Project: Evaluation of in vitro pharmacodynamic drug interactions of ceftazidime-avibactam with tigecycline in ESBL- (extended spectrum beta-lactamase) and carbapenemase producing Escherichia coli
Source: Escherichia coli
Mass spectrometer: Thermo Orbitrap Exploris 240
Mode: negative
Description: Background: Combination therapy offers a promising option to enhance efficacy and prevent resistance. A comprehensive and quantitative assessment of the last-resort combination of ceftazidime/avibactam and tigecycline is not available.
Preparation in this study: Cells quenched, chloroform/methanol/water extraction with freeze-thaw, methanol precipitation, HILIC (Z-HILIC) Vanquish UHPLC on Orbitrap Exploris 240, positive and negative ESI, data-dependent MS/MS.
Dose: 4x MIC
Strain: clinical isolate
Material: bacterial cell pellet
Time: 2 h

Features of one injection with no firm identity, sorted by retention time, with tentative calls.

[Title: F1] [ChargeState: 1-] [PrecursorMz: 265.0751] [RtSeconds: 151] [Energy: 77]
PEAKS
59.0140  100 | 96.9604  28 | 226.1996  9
Ion C10H17O6S-, likely [M-H]- of C10H18O6S; structure open.
Peak formulas, by exact mass: m/z 96.9604 HO4S-; m/z 59.0140 C2H3O2-

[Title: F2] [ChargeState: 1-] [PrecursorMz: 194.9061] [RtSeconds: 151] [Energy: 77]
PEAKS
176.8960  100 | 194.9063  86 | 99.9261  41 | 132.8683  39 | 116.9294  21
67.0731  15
Likely inorganic or metal-containing ion. This scan alone may not settle the call.

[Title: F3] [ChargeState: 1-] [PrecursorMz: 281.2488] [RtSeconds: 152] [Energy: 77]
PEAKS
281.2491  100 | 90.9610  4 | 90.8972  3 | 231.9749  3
Composition C18H33O2-; not identified further. Possibly formed in the source.

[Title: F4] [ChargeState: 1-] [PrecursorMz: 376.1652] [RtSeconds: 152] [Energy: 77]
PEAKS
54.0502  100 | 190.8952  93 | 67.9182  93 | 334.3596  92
Composition C16H27ClN3O5-; not identified further. Another ion of the same compound would help confirm this. Some main peaks are unassigned, so the spectrum may be mixed.

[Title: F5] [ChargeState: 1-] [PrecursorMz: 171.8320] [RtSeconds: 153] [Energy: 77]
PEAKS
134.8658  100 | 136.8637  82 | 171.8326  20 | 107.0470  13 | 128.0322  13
Likely inorganic or metal-containing ion.

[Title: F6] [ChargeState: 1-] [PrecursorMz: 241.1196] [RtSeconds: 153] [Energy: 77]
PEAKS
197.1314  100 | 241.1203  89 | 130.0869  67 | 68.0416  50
Ion formula probably C11H17N2O4-. The spectrum may be mixed.

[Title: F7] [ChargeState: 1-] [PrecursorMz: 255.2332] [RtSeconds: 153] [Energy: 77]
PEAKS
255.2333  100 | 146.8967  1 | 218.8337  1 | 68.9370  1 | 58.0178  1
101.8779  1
Composition C16H31O2-; not identified further. Possibly formed in the source.

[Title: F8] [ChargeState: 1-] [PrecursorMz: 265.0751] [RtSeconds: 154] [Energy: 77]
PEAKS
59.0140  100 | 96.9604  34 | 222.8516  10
Ion formula probably C10H17O6S-.
Peak formulas, by exact mass: m/z 96.9604 HO4S-; m/z 59.0140 C2H3O2-

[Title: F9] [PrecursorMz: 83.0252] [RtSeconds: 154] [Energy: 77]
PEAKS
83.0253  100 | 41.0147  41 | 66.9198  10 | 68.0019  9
Ion C3H3N2O-, likely [M-H]- of C3H4N2O; structure open.
Peak formulas, by exact mass: m/z 83.0253 C3H3N2O- (precursor); m/z 68.0019 C2N2O-•
Ranked candidates for C3H4N2O [M-H]-: 1,3-Dihydroimidazol-2-one, O=c1[nH]cc[nH]1 (0.28); Cyanoacetamide, N#CCC(N)=O (0.03); other (0.69)

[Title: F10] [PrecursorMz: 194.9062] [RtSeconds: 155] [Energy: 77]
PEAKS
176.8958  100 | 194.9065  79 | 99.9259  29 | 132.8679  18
Likely inorganic or metal-containing ion. This scan alone may not settle the call.

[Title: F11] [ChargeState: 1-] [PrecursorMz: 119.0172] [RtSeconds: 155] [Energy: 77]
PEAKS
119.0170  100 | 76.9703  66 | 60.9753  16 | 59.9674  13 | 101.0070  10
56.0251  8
Ion formula probably C4H7O2S-. Likely class: Sulfonyls.
Peak formulas, by exact mass: m/z 119.0170 C4H7O2S- (precursor); m/z 101.0070 C4H5OS-; m/z 76.9703 CHO2S-; m/z 60.9753 CHOS-

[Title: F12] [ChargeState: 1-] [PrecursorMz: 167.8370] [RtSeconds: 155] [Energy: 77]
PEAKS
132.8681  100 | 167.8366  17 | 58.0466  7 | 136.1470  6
Likely inorganic or metal-containing ion. This scan alone may not settle the call.

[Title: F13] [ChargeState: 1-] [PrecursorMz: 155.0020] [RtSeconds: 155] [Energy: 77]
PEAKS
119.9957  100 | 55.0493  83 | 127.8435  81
Ion formula probably C3H7O5S-. This scan alone may not settle the call. Some main peaks are unassigned, so the spectrum may be mixed.

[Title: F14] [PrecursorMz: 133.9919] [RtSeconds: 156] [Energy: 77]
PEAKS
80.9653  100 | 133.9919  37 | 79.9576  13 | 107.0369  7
[M-H]- of C3H5NO3S, probably 2-cyanoethanesulfonic acid, N#CCCS(=O)(=O)O. Likely class: Organic sulfonic acids and derivatives.
Peak formulas, by exact mass: m/z 133.9919 C3H4NO3S- (precursor); m/z 80.9653 HO3S-
Ranked candidates for C3H5NO3S [M-H]-: 2-cyanoethanesulfonic acid, N#CCCS(=O)(=O)O (0.78); other (0.22)

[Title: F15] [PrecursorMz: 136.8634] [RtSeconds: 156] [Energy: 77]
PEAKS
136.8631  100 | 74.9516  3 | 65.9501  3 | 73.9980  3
Likely inorganic or metal-containing ion. This scan alone may not settle the call.
